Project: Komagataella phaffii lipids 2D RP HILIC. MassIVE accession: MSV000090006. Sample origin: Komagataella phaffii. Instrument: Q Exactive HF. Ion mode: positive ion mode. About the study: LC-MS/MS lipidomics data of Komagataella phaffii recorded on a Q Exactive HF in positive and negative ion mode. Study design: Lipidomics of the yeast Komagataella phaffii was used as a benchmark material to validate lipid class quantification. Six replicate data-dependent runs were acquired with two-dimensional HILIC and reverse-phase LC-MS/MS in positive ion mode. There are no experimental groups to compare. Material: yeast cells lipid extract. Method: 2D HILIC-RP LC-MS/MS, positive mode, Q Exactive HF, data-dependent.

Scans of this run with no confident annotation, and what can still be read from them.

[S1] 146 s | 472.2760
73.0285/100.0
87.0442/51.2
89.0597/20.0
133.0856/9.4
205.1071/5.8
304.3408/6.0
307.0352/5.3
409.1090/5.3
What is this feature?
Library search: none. Formula candidates: C20H42NO11+ 0.78. Top candidate: [M+NH4]+ of C20H38O11. Assuming C20H42NO11+: assigned ions: 205.1071 C9H17O5+, 133.0856 C6H13O3+, 89.0597 C4H9O2+, 87.0442 C4H7O2+, 73.0285 C3H5O2+.

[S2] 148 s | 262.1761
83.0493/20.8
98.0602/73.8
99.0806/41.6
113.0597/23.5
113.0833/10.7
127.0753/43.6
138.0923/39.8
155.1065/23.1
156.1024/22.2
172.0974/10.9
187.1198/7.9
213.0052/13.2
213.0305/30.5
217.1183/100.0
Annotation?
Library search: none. Formula candidates: C11H24N3O4+ 0.66. Assuming C11H24N3O4+: fragments: 217.1183 C9H17N2O4+, 172.0974 C8H14NO3+, 156.1024 C8H14NO2+, 155.1065 C9H15O2+, 138.0923 C8H12NO+, 127.0753 C7H11O2+, 113.0597 C6H9O2+, 99.0806 C6H11O+, 98.0602 C5H8NO+, 83.0493 C5H7O+. Precursor loses C2H7N to 217.1183.

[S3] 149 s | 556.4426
57.0701/5.9 [C4H9+]
71.0856/11.5 [C5H11+]
85.1014/9.0 [C6H13+]
89.0598/100.0 [C4H9O2+]
133.0862/58.4 [C6H13O3+]
177.1121/10.3 [C8H17O4+]
195.7639/5.5
213.8281/5.2
277.1931/5.4
304.3480/7.9
What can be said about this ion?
Likely Octaethylene glycol monododecyl ether, CCCCCCCCCCCCOCCOCCOCCOCCOCCOCCOCCOCCO or a close isomer (C28H58O9, [M+NH4]+). Class: Organooxygen compounds.
Candidates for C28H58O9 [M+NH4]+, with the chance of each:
- Octaethylene glycol monododecyl ether, CCCCCCCCCCCCOCCOCCOCCOCCOCCOCCOCCOCCO 0.73
- something else 0.27

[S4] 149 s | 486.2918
67.9217/4.9
73.0285/100.0 [C3H5O2+]
87.0441/61.9 [C4H7O2+]
101.0591/6.0 [C5H9O2+]
262.8540/6.0
298.0335/6.0
419.3772/6.1
Best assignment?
Tentative composition C21H44NO11+.
Candidates, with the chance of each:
- NCCOCCOCCOCCOCCOCCOCCOCCOCCOCCC(=O)O as [M+H]+ 0.27
- CCCCCCCCCOC1OC(CO)C(OC2OC(CO)C(O)C(O)C2O)C(O)C1O as [M+NH4]+ 0.09
- something else 0.64

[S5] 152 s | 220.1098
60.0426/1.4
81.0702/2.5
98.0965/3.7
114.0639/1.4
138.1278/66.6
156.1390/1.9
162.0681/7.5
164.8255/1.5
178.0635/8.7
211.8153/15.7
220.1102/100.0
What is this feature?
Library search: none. Formula candidates: C9H19NO3P+ 0.10. Precursor loses C3H6 to 178.0635. By mass alone: 138.1278 C9H16N+, 98.0965 C6H12N+.

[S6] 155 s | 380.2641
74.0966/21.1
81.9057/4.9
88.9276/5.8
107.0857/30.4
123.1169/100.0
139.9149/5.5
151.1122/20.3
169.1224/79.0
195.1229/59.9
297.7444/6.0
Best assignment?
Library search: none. Formula candidates: C18H38NO7+ 0.86. Assuming C18H38NO7+: fragments: 195.1229 C8H19O5+, 169.1224 C10H17O2+, 151.1122 C10H15O+, 123.1169 C9H15+, 107.0857 C8H11+.

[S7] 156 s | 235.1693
87.0442/36.0 [C4H7O2+]
89.0598/52.7
101.0598/100.0 [C5H9O2+]
103.0390/64.6
107.0856/21.0 [C8H11+]
119.0860/24.6 [C9H11+]
121.1014/24.6 [C9H13+]
131.0704/20.0
133.0860/32.4
159.1178/20.0 [C12H15+ loss of C3H8O2]
175.1480/24.4 [C13H19+ loss of C2H4O2]
177.1274/21.3 [C12H17O+ loss of C3H6O]
217.1588/27.8 [C15H21O+ loss of H2O]
235.1685/63.1 [C15H23O2+ precursor]
Annotation?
Likely formula C15H22O2 ([M+H]+, ion C15H23O2+).

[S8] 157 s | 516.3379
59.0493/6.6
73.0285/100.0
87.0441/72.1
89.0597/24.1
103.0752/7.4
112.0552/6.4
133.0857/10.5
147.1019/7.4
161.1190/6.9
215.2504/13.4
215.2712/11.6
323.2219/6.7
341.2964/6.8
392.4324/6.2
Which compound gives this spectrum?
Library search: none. No formula scored well. By mass alone: 147.1019 C7H15O3+, 89.0597 C4H9O2+, 87.0441 C4H7O2+, 73.0285 C3H5O2+, 59.0493 C3H7O+.
